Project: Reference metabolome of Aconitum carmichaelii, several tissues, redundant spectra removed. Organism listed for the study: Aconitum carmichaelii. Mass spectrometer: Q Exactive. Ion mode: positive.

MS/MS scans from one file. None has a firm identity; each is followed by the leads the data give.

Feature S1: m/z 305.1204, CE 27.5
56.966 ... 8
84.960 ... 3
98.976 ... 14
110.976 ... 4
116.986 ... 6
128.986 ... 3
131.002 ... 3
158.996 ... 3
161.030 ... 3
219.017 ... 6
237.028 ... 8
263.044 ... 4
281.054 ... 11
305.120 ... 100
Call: Unassigned.

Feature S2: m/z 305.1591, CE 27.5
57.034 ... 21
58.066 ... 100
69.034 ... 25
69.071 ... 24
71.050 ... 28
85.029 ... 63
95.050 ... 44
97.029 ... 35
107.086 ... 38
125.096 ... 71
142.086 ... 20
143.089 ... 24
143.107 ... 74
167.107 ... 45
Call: The ion is C14H25O7+.
Assigned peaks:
- m/z 57.034 C3H5O+
- m/z 69.034 C4H5O+
- m/z 69.071 C5H9+
- m/z 71.050 C4H7O+
- m/z 85.029 C4H5O2+
- m/z 95.050 C6H7O+
- m/z 97.029 C5H5O2+
- m/z 107.086 C8H11+
- m/z 125.096 C8H13O+
- m/z 143.107 C8H15O2+
- m/z 167.107 C10H15O2+

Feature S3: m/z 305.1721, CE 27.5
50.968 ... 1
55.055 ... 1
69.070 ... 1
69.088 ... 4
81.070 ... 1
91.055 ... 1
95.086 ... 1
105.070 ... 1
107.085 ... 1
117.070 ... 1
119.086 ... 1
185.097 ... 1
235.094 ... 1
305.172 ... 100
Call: Tentative composition C16H26NaO4+.
Assigned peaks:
- m/z 55.055 C4H7+
- m/z 69.070 C5H9+
- m/z 81.070 C6H9+
- m/z 91.055 C7H7+
- m/z 95.086 C7H11+
- m/z 105.070 C8H9+
- m/z 107.085 C8H11+
- m/z 117.070 C9H9+
- m/z 119.086 C9H11+
- m/z 185.097 C13H13O+
- m/z 235.094 C11H16NaO4+
- m/z 305.172 C16H26NaO4+ precursor

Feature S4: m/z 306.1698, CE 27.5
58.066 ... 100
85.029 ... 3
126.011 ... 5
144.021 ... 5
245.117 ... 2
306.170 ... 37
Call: Tentative composition C17H24NO4+.
Candidates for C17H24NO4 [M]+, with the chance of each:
- CCC(=O)CC1c2c(cc3c(c2OC)OCO3)CC[N+]1(C)C (0.17)
- not listed (0.83)
Assigned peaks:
- m/z 58.066 C3H8N+
- m/z 306.170 C17H24NO4+ precursor

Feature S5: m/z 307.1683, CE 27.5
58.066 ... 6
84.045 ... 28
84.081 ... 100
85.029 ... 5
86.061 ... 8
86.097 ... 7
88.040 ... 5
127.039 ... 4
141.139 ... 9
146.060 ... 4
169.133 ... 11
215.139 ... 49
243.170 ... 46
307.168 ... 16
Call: Tentative formulas, best first: C13H27N2O4S+, score 0.49. Fragments with one fitting formula: 141.139 C8H17N2+, 86.097 C5H12N+, 86.061 C4H8NO+, 85.029 C4H5O2+, 84.081 C5H10N+, 84.045 C4H6NO+.

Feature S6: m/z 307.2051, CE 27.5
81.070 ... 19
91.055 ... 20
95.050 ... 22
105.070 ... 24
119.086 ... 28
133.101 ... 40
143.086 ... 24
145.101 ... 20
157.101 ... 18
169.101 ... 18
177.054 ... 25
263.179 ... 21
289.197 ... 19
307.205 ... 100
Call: Tentative composition C22H27O+.
Assigned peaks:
- m/z 81.070 C6H9+
- m/z 91.055 C7H7+
- m/z 95.050 C6H7O+
- m/z 105.070 C8H9+
- m/z 119.086 C9H11+
- m/z 133.101 C10H13+
- m/z 143.086 C11H11+
- m/z 145.101 C11H13+
- m/z 157.101 C12H13+
- m/z 169.101 C13H13+
- m/z 263.179 C20H23+
- m/z 289.197 C22H25+
- m/z 307.205 C22H27O+ precursor

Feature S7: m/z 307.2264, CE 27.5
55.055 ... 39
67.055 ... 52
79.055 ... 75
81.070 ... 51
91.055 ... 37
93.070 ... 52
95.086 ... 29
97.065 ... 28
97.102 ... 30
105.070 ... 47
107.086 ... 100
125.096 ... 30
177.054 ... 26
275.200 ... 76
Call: Tentatively the lipid FA 18:4;O methyl ester (C19H30O3, [M+H]+).
Assigned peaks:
- m/z 55.055 C4H7+
- m/z 67.055 C5H7+
- m/z 79.055 C6H7+
- m/z 81.070 C6H9+
- m/z 91.055 C7H7+
- m/z 93.070 C7H9+
- m/z 95.086 C7H11+
- m/z 97.065 C6H9O+
- m/z 97.102 C7H13+
- m/z 105.070 C8H9+
- m/z 107.086 C8H11+
- m/z 125.096 C8H13O+
- m/z 275.200 C18H27O2+

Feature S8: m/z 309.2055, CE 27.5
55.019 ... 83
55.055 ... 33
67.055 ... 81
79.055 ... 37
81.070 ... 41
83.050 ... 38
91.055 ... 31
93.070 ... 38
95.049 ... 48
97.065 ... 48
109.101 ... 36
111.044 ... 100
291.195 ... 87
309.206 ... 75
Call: Tentatively the lipid FA 18:4;O2 (C18H28O4, [M+H]+).
Assigned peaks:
- m/z 55.019 C3H3O+
- m/z 55.055 C4H7+
- m/z 67.055 C5H7+
- m/z 79.055 C6H7+
- m/z 81.070 C6H9+
- m/z 83.050 C5H7O+
- m/z 91.055 C7H7+
- m/z 93.070 C7H9+
- m/z 95.049 C6H7O+
- m/z 97.065 C6H9O+
- m/z 109.101 C8H13+
- m/z 111.044 C6H7O2+
- m/z 291.195 C18H27O3+
- m/z 309.206 C18H29O4+ precursor

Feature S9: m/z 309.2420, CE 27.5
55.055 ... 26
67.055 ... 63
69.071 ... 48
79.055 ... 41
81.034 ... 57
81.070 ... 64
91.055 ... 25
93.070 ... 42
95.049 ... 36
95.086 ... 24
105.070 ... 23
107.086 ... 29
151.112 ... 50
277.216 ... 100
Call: Tentatively the lipid FA 18:3;O methyl ester (C19H32O3, [M+H]+).
Assigned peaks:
- m/z 55.055 C4H7+
- m/z 67.055 C5H7+
- m/z 69.071 C5H9+
- m/z 79.055 C6H7+
- m/z 81.034 C5H5O+
- m/z 81.070 C6H9+
- m/z 91.055 C7H7+
- m/z 93.070 C7H9+
- m/z 95.049 C6H7O+
- m/z 95.086 C7H11+
- m/z 105.070 C8H9+
- m/z 107.086 C8H11+
- m/z 151.112 C10H15O+
- m/z 277.216 C18H29O2+

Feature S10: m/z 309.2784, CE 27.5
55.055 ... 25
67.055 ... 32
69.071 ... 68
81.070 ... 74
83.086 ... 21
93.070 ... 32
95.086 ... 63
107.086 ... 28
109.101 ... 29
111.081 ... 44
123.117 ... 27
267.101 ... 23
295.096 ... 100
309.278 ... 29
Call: The ion is C20H37O2+.
Assigned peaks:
- m/z 55.055 C4H7+
- m/z 67.055 C5H7+
- m/z 69.071 C5H9+
- m/z 81.070 C6H9+
- m/z 83.086 C6H11+
- m/z 93.070 C7H9+
- m/z 95.086 C7H11+
- m/z 107.086 C8H11+
- m/z 109.101 C8H13+
- m/z 111.081 C7H11O+
- m/z 123.117 C9H15+
- m/z 309.278 C20H37O2+ precursor

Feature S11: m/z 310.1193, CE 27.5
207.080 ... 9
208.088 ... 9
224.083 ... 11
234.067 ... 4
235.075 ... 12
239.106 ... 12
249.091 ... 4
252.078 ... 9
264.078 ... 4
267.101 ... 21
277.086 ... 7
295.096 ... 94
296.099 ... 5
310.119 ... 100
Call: Tentative formulas, best first: C17H16N3O3+, score 0.17.

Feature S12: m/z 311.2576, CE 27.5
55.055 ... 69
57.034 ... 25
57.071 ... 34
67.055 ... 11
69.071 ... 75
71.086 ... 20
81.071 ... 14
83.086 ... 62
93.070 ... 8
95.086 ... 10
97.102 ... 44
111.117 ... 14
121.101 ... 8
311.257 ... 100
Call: Tentatively the lipid MG 16:1 (C19H36O4, [M+H-H2O]+).
Assigned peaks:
- m/z 55.055 C4H7+
- m/z 57.034 C3H5O+
- m/z 57.071 C4H9+
- m/z 67.055 C5H7+
- m/z 69.071 C5H9+
- m/z 71.086 C5H11+
- m/z 81.071 C6H9+
- m/z 83.086 C6H11+
- m/z 93.070 C7H9+
- m/z 95.086 C7H11+
- m/z 97.102 C7H13+
- m/z 111.117 C8H15+
- m/z 121.101 C9H13+
- m/z 311.257 C19H35O3+ precursor

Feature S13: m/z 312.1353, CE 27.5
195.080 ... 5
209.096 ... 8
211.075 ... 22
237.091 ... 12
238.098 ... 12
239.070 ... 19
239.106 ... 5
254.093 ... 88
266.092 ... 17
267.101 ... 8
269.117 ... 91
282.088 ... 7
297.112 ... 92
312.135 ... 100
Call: Tentative formulas, best first: C15H23NO4P+, score 0.48; C17H18N3O3+, score 0.15.

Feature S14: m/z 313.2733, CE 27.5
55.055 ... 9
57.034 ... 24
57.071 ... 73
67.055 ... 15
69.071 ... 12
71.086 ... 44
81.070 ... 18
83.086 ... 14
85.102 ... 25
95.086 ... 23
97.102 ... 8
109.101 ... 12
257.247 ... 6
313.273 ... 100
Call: Likely the lipid MG 16:0 (C19H38O4, [M+H-H2O]+).
Assigned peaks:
- m/z 55.055 C4H7+
- m/z 57.034 C3H5O+
- m/z 57.071 C4H9+
- m/z 67.055 C5H7+
- m/z 69.071 C5H9+
- m/z 71.086 C5H11+
- m/z 81.070 C6H9+
- m/z 83.086 C6H11+
- m/z 85.102 C6H13+
- m/z 95.086 C7H11+
- m/z 97.102 C7H13+
- m/z 109.101 C8H13+
- m/z 257.247 C16H33O2+
- m/z 313.273 C19H37O3+ precursor

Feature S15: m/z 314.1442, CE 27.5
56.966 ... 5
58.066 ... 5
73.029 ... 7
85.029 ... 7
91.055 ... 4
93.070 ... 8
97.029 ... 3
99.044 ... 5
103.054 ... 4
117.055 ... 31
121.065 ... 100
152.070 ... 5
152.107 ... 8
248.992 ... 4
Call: Tentative formulas, best first: C11H24NO9+, score 0.80. Under C11H24NO9+: main product ions: 152.107 C9H14NO+, 152.070 C8H10NO2+, 121.065 C8H9O+, 117.055 C5H9O3+, 99.044 C5H7O2+, 93.070 C7H9+, 85.029 C4H5O2+, 73.029 C3H5O2+.

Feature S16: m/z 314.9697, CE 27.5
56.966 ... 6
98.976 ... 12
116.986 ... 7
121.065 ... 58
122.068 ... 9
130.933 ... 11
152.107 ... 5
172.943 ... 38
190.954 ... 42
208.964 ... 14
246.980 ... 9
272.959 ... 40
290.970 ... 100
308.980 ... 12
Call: Reads as inorganic or metal-containing ion.

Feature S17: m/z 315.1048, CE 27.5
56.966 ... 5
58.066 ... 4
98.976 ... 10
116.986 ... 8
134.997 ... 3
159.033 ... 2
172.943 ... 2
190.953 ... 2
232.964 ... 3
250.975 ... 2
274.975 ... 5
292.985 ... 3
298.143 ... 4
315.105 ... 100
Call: Unassigned.

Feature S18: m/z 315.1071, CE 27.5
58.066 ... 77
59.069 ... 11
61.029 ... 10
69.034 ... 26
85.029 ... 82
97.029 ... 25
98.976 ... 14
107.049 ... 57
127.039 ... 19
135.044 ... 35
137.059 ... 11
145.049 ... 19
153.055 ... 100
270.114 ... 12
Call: Likely formula C14H18O8 ([M+H]+, ion C14H19O8+).
Candidates, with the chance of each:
- OCC1OC2OCC(c3ccc(O)c(O)c3)OC2C(O)C1O as [M+H]+ (0.10)
- OCC1OC(OCC(O)c2ccc(O)c(O)c2)C(O)C(O)C1O as [M+H-H2O]+ (in silico) (0.05)
- not listed (0.85)
Assigned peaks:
- m/z 61.029 C2H5O2+
- m/z 69.034 C4H5O+
- m/z 85.029 C4H5O2+
- m/z 97.029 C5H5O2+
- m/z 107.049 C7H7O+
- m/z 127.039 C6H7O3+
- m/z 135.044 C8H7O2+
- m/z 137.059 C8H9O2+
- m/z 145.049 C6H9O4+
- m/z 153.055 C8H9O3+

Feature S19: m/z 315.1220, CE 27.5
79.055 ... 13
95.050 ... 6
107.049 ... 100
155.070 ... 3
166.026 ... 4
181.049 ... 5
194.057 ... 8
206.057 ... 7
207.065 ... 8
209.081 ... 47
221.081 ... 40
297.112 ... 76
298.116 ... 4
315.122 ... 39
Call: [M+H]+ of C18H18O5; a weak lead is COc1cc(OC)c2c(c1)OCC(Cc1ccccc1O)C2=O or something close to it. Likely class: Homoisoflavonoids.
Candidates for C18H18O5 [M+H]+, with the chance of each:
- COc1cc(OC)c2c(c1)OCC(Cc1ccccc1O)C2=O (0.35)
- not listed (0.65)
Assigned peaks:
- m/z 79.055 C6H7+
- m/z 95.050 C6H7O+
- m/z 107.049 C7H7O+
- m/z 181.049 C9H9O4+
- m/z 207.065 C11H11O4+
- m/z 209.081 C11H13O4+
- m/z 221.081 C12H13O4+
- m/z 297.112 C18H17O4+
- m/z 315.122 C18H19O5+ precursor

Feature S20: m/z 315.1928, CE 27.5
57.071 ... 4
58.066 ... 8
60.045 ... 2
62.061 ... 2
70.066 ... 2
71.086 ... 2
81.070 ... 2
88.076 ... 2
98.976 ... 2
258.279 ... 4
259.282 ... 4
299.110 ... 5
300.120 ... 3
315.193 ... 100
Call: Fragments with one fitting formula: 88.076 C4H10NO+, 81.070 C6H9+, 71.086 C5H11+, 70.066 C4H8N+, 62.061 C2H8NO+, 60.045 C2H6NO+, 58.066 C3H8N+, 57.071 C4H9+.

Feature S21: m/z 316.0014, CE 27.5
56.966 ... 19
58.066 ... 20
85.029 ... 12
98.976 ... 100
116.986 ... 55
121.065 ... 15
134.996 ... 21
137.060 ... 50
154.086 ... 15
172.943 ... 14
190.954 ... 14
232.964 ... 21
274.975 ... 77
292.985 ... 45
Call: Reads as inorganic or metal-containing ion.

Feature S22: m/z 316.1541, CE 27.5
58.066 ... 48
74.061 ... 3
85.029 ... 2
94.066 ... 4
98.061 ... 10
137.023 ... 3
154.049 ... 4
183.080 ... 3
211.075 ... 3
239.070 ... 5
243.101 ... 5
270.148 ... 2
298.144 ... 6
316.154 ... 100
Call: Likely formula C18H21NO4 ([M+H]+, ion C18H22NO4+).
Assigned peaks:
- m/z 58.066 C3H8N+
- m/z 74.061 C3H8NO+
- m/z 85.029 C4H5O2+
- m/z 94.066 C6H8N+
- m/z 98.061 C5H8NO+
- m/z 137.023 C7H5O3+
- m/z 154.049 C7H8NO3+
- m/z 183.080 C13H11O+
- m/z 211.075 C14H11O2+
- m/z 239.070 C15H11O3+
- m/z 243.101 C15H15O3+
- m/z 270.148 C17H20NO2+
- m/z 298.144 C18H20NO3+
- m/z 316.154 C18H22NO4+ precursor

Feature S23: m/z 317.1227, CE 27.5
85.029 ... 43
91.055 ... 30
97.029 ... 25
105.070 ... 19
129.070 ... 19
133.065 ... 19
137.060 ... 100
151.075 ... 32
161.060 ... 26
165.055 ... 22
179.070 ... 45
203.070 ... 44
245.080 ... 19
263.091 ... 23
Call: [M+H]+ of C14H20O8; a weak lead is Hydroxytyrosol 1-O-glucoside, OCC1OC(OCCc2ccc(O)c(O)c2)C(O)C(O)C1O or something close to it.
Candidates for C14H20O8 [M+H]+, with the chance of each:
- Hydroxytyrosol 1-O-glucoside, OCC1OC(OCCc2ccc(O)c(O)c2)C(O)C(O)C1O (0.11)
- not listed (0.89)
Assigned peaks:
- m/z 85.029 C4H5O2+
- m/z 91.055 C7H7+
- m/z 97.029 C5H5O2+
- m/z 105.070 C8H9+
- m/z 129.070 C10H9+
- m/z 133.065 C9H9O+
- m/z 137.060 C8H9O2+
- m/z 151.075 C9H11O2+
- m/z 161.060 C10H9O2+
- m/z 165.055 C9H9O3+
- m/z 179.070 C10H11O3+
- m/z 203.070 C12H11O3+
- m/z 245.080 C14H13O4+
- m/z 263.091 C14H15O5+

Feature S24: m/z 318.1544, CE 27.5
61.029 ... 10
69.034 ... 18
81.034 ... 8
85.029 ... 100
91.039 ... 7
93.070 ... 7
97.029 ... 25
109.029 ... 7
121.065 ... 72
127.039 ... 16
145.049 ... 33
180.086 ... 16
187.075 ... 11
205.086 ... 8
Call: [M+NH4]+ of C14H20O7; a weak lead is Salidroside, OCC1OC(OCCc2ccc(O)cc2)C(O)C(O)C1O or something close to it. Likely class: Organooxygen compounds.
Candidates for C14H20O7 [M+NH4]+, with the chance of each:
- Salidroside, OCC1OC(OCCc2ccc(O)cc2)C(O)C(O)C1O (0.68)
- OCCc1ccc(OC2OC(CO)C(O)C(O)C2O)cc1 (0.09)
- not listed (0.23)
Assigned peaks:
- m/z 61.029 C2H5O2+
- m/z 69.034 C4H5O+
- m/z 81.034 C5H5O+
- m/z 85.029 C4H5O2+
- m/z 91.039 C3H7O3+
- m/z 93.070 C7H9+
- m/z 97.029 C5H5O2+
- m/z 109.029 C6H5O2+
- m/z 121.065 C8H9O+
- m/z 127.039 C6H7O3+
- m/z 145.049 C6H9O4+
- m/z 180.086 C6H14NO5+
- m/z 187.075 C12H11O2+
- m/z 205.086 C12H13O3+

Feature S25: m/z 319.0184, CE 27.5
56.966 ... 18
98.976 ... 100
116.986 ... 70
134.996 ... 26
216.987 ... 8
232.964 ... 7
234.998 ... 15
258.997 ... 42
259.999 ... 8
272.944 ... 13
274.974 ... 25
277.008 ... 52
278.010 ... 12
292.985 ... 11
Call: Likely calcium adduct ion: CaC13H13NO4S+.

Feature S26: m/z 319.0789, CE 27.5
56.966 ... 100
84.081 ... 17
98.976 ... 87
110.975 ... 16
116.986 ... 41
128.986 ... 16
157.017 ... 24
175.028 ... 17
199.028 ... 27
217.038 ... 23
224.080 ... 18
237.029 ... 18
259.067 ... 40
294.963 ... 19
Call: Fragments with one fitting formula: 84.081 C5H10N+.

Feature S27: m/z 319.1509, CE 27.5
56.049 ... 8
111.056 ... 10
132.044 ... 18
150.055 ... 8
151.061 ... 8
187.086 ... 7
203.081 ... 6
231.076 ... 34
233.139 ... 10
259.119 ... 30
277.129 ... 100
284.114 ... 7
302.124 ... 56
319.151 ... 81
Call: Tentative formulas, best first: C14H19N6O3+, score 0.67. The first would be C14H18N6O3 as [M+H]+. Under C14H19N6O3+: main product ions: 302.124 C14H16N5O3+, 284.114 C14H14N5O2+, 277.129 C13H17N4O3+, 259.119 C13H15N4O2+, 233.139 C12H17N4O+, 231.076 C12H11N2O3+, 203.081 C11H11N2O2+, 187.086 C11H11N2O+, 151.061 C6H7N4O+, 150.055 C8H8NO2+, 132.044 C8H6NO+, 111.056 C5H7N2O+, 56.049 C3H6N+. Mass differences fit NH3 to 302.124.

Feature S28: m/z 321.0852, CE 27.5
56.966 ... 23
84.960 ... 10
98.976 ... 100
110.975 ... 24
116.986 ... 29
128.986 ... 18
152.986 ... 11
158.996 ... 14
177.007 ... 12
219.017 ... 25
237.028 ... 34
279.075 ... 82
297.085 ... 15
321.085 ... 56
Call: Likely calcium adduct ion: CaC11H21O8+.

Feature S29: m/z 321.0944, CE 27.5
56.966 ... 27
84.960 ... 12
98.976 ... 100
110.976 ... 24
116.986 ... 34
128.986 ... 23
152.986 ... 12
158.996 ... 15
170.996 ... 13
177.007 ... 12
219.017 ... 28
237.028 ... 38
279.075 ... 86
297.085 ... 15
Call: Likely calcium adduct ion: CaC8H22N2O7Na+.
